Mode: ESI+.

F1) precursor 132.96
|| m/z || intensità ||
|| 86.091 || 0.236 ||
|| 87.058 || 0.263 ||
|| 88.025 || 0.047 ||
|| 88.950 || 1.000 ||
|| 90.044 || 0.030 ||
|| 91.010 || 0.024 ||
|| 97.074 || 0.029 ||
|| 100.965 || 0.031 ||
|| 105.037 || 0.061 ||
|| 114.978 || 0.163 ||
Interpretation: Reads as inorganic or metal-containing ion. A better scan would help confirm this. RT 301 s.

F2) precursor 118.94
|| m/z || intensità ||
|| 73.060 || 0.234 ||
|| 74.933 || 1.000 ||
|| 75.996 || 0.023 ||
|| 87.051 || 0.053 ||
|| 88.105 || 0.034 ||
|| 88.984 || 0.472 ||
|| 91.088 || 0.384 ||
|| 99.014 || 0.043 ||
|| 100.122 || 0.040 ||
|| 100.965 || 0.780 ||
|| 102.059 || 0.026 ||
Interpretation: Reads as inorganic or metal-containing ion. A better scan would help confirm this. RT 301 s.

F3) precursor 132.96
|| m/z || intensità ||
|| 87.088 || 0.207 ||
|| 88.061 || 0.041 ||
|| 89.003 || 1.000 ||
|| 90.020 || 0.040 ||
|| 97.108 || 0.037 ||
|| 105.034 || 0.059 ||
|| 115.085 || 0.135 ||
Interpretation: Reads as inorganic or metal-containing ion. A better scan would help confirm this. RT 302 s.

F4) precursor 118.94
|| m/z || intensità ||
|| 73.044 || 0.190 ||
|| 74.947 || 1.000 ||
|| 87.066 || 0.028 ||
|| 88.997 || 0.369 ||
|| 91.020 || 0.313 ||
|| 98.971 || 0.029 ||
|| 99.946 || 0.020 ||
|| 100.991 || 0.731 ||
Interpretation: Reads as inorganic or metal-containing ion. A better scan would help confirm this. RT 302 s.

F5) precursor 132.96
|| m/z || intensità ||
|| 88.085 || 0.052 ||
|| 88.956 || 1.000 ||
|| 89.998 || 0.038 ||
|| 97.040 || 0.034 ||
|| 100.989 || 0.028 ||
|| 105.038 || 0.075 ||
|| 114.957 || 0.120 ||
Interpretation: Reads as inorganic or metal-containing ion. RT 303 s.

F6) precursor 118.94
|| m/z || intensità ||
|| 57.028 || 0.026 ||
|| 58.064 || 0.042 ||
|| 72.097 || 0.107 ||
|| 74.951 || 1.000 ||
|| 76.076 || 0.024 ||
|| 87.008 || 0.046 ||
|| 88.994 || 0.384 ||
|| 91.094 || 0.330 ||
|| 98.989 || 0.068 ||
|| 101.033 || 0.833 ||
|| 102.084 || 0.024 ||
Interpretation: Reads as inorganic or metal-containing ion. A better scan would help confirm this. RT 304 s.

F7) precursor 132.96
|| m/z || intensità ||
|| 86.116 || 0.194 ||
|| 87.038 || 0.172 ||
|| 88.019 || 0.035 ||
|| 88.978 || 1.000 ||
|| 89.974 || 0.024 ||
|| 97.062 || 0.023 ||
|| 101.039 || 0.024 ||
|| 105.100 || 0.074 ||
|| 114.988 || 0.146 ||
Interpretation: Reads as inorganic or metal-containing ion. A better scan would help confirm this. RT 304 s.

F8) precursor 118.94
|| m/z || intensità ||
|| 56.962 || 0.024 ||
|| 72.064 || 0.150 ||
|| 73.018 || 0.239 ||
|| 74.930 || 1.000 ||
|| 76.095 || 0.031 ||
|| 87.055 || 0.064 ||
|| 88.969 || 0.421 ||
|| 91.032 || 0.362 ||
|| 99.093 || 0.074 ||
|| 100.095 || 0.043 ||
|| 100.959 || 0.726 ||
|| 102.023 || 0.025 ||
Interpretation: Reads as inorganic or metal-containing ion. A better scan would help confirm this. RT 304 s.

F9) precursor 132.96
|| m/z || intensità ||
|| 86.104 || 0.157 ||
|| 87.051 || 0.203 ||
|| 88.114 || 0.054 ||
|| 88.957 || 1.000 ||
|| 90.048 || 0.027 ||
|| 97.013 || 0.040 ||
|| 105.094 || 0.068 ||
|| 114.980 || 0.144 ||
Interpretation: Reads as inorganic or metal-containing ion. A better scan would help confirm this. RT 305 s.

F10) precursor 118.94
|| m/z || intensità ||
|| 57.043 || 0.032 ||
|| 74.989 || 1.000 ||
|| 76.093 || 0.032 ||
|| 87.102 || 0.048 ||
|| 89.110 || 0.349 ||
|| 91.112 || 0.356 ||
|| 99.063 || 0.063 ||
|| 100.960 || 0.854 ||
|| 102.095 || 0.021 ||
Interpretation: Reads as inorganic or metal-containing ion. A better scan would help confirm this. RT 306 s.

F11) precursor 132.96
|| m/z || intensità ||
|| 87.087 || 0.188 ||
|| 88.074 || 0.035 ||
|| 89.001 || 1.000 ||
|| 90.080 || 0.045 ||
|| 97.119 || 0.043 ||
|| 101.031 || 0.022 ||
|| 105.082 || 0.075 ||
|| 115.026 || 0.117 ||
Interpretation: Reads as inorganic or metal-containing ion. A better scan would help confirm this. RT 306 s.

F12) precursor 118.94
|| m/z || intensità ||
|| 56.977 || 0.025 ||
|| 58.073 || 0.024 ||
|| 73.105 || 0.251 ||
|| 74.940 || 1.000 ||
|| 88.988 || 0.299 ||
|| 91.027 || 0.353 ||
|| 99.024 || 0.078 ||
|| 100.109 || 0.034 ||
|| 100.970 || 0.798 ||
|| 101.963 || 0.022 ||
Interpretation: Reads as inorganic or metal-containing ion. A better scan would help confirm this. RT 307 s.

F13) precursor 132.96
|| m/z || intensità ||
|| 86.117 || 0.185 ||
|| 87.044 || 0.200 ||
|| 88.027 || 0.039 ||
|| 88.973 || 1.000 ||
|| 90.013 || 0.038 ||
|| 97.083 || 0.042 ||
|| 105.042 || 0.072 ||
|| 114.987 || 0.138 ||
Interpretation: Reads as inorganic or metal-containing ion. A better scan would help confirm this. RT 307 s.

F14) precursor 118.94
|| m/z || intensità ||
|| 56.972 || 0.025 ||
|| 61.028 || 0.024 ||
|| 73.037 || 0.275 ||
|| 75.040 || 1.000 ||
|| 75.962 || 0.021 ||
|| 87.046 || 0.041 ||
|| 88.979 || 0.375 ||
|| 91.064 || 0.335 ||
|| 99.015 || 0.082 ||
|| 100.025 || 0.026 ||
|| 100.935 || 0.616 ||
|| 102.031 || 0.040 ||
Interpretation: Reads as inorganic or metal-containing ion. A better scan would help confirm this. RT 308 s.

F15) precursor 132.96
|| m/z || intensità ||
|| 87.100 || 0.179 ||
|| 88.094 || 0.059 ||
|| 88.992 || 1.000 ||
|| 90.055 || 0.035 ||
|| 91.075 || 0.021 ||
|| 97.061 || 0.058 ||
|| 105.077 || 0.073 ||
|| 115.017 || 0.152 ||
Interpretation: Reads as inorganic or metal-containing ion. A better scan would help confirm this. RT 309 s.

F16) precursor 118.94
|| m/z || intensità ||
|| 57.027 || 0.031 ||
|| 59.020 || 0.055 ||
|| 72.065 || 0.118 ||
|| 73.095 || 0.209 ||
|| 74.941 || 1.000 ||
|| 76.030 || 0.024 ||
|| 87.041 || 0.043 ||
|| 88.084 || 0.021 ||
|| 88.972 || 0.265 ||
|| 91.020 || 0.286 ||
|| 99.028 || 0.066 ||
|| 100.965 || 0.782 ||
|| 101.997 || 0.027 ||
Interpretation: Reads as inorganic or metal-containing ion. A better scan would help confirm this. RT 309 s.

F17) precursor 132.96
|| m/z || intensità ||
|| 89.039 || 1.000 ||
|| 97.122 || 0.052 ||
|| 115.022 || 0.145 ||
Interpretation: Reads as inorganic or metal-containing ion. A better scan would help confirm this. RT 310 s.

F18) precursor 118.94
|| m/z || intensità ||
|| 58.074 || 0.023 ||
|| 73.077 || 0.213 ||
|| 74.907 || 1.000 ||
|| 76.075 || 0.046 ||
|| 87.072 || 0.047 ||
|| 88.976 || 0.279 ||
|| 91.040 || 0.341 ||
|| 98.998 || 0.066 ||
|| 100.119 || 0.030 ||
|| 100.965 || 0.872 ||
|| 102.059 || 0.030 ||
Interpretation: Reads as inorganic or metal-containing ion. RT 310 s.

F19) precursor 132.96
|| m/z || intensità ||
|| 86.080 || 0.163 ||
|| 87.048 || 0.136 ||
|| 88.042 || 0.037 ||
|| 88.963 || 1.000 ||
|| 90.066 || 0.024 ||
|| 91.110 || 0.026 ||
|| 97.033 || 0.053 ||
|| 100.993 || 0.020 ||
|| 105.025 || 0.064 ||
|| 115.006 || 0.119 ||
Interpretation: Reads as inorganic or metal-containing ion. A better scan would help confirm this. RT 311 s.

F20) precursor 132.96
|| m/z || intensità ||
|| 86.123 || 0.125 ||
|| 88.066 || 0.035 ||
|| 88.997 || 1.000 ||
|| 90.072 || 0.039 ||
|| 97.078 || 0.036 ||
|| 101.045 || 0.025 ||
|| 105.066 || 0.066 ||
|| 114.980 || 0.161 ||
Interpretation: Reads as inorganic or metal-containing ion. A better scan would help confirm this. RT 312 s.

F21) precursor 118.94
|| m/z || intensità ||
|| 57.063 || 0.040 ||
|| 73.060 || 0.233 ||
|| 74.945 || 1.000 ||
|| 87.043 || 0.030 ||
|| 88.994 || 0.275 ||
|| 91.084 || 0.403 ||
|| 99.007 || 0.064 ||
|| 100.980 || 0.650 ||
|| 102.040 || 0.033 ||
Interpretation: Reads as inorganic or metal-containing ion. RT 312 s.

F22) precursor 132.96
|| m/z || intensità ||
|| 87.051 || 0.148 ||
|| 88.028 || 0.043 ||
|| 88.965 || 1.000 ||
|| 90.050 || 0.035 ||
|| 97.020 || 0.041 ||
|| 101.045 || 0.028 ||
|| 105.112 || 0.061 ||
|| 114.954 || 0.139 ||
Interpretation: Reads as inorganic or metal-containing ion. RT 313 s.

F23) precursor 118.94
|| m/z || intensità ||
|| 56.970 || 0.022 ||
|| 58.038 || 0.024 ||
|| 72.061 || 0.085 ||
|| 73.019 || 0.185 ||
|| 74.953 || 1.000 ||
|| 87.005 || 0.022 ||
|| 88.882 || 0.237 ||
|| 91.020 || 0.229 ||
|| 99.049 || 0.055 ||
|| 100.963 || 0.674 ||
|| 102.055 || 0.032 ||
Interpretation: Reads as inorganic or metal-containing ion. A better scan would help confirm this. RT 313 s.

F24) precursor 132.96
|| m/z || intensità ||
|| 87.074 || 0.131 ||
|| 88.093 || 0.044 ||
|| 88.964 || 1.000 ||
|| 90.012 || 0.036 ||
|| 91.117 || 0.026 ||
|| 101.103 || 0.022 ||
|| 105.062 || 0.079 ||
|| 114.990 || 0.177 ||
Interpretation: Reads as inorganic or metal-containing ion. RT 314 s.

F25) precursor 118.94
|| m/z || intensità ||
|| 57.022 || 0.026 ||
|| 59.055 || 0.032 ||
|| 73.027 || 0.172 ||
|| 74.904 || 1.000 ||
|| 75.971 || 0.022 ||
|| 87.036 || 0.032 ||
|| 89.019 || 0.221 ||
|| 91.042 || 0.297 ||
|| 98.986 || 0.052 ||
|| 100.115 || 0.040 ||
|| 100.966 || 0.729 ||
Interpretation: Reads as inorganic or metal-containing ion. RT 314 s.

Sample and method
Acquired on: LTQ Orbitrap Velos (Thermo Scientific)
Run type: pooled QC
Title: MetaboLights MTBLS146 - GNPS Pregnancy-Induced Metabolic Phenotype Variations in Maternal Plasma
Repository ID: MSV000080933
